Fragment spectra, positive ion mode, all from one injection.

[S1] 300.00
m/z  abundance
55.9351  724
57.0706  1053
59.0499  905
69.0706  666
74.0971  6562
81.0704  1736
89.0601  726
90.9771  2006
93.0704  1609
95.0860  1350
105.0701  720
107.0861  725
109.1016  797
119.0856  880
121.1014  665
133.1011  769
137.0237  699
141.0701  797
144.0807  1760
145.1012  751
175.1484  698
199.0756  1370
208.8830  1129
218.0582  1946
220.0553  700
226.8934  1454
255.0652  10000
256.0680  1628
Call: Likely metal adduct ion. This scan alone may not settle the call. Estimated probability 0.78. RT = 5.8 min

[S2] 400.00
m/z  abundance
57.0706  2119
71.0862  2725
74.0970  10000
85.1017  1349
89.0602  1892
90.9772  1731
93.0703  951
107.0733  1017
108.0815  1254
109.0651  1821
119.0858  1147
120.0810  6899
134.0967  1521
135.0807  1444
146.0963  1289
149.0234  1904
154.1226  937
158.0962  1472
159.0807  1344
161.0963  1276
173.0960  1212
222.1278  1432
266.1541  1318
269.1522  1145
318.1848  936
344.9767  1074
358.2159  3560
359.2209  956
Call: Low-mass fragments fit 158.0962 C11H12N+, 154.1226 C9H16NO+, 146.0963 C10H12N+, 135.0807 C9H11O+, 134.0967 C9H12N+, 120.0810 C8H10N+, 119.0858 C9H11+, 109.0651 C7H9O+, 108.0815 C7H10N+, 93.0703 C7H9+, 89.0602 C4H9O2+, 85.1017 C6H13+, 74.0970 C4H12N+, 71.0862 C5H11+. RT = 5.8 min

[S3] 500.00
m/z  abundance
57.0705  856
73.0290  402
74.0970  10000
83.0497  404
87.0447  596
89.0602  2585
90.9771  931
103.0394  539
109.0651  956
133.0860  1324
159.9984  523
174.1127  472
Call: Low-mass fragments fit 133.0860 C6H13O3+, 109.0651 C7H9O+, 103.0394 C4H7O3+, 89.0602 C4H9O2+, 87.0447 C4H7O2+, 74.0970 C4H12N+, 57.0705 C4H9+. RT = 5.8 min

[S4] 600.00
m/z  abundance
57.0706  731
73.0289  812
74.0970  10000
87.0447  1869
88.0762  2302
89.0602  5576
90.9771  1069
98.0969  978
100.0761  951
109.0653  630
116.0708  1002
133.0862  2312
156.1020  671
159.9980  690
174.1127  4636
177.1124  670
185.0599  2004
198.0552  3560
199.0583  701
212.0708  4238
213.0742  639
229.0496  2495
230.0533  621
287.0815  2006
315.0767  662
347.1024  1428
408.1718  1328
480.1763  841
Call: Low-mass fragments fit 174.1127 C8H16NO3+, 156.1020 C8H14NO2+, 133.0862 C6H13O3+, 116.0708 C5H10NO2+, 109.0653 C7H9O+, 100.0761 C5H10NO+, 98.0969 C6H12N+, 89.0602 C4H9O2+, 88.0762 C4H10NO+, 87.0447 C4H7O2+, 74.0970 C4H12N+, 73.0289 C3H5O2+. RT = 5.8 min

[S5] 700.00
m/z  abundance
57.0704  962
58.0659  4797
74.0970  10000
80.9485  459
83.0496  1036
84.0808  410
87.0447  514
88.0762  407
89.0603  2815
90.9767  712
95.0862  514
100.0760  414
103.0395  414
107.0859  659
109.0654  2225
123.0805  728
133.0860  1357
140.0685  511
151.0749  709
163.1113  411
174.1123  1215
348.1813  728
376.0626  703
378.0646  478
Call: Low-mass fragments fit 133.0860 C6H13O3+, 123.0805 C8H11O+, 109.0654 C7H9O+, 107.0859 C8H11+, 95.0862 C7H11+, 89.0603 C4H9O2+, 87.0447 C4H7O2+, 83.0496 C5H7O+, 74.0970 C4H12N+, 57.0704 C4H9+. RT = 5.8 min

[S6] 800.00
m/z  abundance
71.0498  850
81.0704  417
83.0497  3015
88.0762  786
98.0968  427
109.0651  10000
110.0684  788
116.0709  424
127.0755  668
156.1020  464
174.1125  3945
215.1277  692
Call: Low-mass fragments fit 174.1125 C8H16NO3+, 127.0755 C7H11O2+, 109.0651 C7H9O+, 88.0762 C4H10NO+, 83.0497 C5H7O+, 71.0498 C4H7O+. RT = 5.8 min

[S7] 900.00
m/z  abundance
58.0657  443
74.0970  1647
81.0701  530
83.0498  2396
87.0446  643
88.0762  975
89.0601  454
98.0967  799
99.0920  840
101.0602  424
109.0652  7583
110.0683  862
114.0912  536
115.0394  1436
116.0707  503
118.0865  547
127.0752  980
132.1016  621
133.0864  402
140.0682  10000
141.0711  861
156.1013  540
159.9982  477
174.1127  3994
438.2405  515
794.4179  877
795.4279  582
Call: Low-mass fragments fit 174.1127 C8H16NO3+, 127.0752 C7H11O2+, 118.0865 C5H12NO2+, 116.0707 C5H10NO2+, 115.0394 C5H7O3+, 114.0912 C6H12NO+, 109.0652 C7H9O+, 99.0920 C5H11N2+, 98.0967 C6H12N+, 88.0762 C4H10NO+, 87.0446 C4H7O2+, 83.0498 C5H7O+, 81.0701 C6H9+, 74.0970 C4H12N+. RT = 5.8 min

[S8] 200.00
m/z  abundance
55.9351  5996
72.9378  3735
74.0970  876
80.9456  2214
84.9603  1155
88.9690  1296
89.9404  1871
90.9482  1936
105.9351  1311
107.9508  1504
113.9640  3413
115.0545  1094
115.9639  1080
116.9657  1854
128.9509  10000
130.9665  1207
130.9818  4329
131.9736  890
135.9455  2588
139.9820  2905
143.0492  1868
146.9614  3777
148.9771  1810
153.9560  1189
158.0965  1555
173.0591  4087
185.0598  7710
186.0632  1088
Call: Likely inorganic or metal-containing ion. Estimated probability 0.80. RT = 5.8 min

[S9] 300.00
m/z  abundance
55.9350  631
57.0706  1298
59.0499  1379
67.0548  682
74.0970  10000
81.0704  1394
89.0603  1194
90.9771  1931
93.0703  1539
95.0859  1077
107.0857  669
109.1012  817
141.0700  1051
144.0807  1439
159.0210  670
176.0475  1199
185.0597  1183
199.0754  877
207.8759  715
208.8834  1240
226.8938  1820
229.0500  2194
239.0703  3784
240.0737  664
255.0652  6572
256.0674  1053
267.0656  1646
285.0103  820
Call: Likely metal adduct ion. This scan alone may not settle the call. Estimated probability 0.78. RT = 5.8 min

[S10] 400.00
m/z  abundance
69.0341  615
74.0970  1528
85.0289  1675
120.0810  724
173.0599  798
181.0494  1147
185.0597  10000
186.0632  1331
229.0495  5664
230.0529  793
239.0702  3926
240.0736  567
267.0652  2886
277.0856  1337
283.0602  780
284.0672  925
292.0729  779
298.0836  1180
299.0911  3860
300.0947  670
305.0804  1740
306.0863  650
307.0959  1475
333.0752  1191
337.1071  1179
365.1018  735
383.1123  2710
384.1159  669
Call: Low-mass fragments fit 120.0810 C8H10N+, 85.0289 C4H5O2+, 74.0970 C4H12N+, 69.0341 C4H5O+. RT = 5.8 min

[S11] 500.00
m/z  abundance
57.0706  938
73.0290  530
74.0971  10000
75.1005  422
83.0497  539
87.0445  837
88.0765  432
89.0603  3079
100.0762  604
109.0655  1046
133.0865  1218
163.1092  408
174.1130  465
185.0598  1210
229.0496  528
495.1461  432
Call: Low-mass fragments fit 133.0865 C6H13O3+, 109.0655 C7H9O+, 100.0762 C5H10NO+, 89.0603 C4H9O2+, 87.0445 C4H7O2+, 83.0497 C5H7O+, 74.0971 C4H12N+, 73.0290 C3H5O2+. RT = 5.8 min

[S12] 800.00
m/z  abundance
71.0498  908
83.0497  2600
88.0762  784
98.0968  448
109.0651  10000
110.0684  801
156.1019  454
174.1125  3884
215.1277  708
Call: Low-mass fragments fit 174.1125 C8H16NO3+, 109.0651 C7H9O+, 88.0762 C4H10NO+, 83.0497 C5H7O+, 71.0498 C4H7O+. RT = 5.9 min

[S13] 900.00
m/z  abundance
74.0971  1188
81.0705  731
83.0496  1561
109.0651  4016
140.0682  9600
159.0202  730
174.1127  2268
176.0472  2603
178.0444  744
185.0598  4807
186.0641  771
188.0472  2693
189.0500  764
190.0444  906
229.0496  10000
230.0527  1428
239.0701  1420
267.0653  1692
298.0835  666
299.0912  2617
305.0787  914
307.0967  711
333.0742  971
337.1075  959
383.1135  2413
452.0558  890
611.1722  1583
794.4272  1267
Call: Low-mass fragments fit 174.1127 C8H16NO3+, 109.0651 C7H9O+, 83.0496 C5H7O+, 81.0705 C6H9+, 74.0971 C4H12N+. RT = 5.9 min

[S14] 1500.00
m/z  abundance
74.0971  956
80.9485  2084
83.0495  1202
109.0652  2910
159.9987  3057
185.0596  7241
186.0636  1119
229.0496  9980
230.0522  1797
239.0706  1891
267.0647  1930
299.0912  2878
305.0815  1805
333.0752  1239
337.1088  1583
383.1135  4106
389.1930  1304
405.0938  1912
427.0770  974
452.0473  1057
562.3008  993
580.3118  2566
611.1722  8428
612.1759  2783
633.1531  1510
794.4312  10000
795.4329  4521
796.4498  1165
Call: Low-mass fragments fit 109.0652 C7H9O+, 83.0495 C5H7O+. RT = 5.9 min

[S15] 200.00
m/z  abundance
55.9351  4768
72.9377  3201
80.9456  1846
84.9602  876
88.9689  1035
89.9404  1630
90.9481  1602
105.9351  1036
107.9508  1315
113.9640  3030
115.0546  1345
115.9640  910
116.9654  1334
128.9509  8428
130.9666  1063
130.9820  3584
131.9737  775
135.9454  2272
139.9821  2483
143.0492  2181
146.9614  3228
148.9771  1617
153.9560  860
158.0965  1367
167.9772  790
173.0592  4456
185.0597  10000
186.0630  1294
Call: Likely inorganic or metal-containing ion. Estimated probability 0.80. RT = 5.9 min

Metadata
Acquired on: Q Exactive HF
Preparation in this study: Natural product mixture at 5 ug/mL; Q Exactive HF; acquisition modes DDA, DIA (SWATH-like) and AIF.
Sample metadata: dose: 5 ug/mL; material: mixture of natural product standards; method: data-independent acquisition (DIA/SWATH), Q Exactive HF; run type: standard
Project: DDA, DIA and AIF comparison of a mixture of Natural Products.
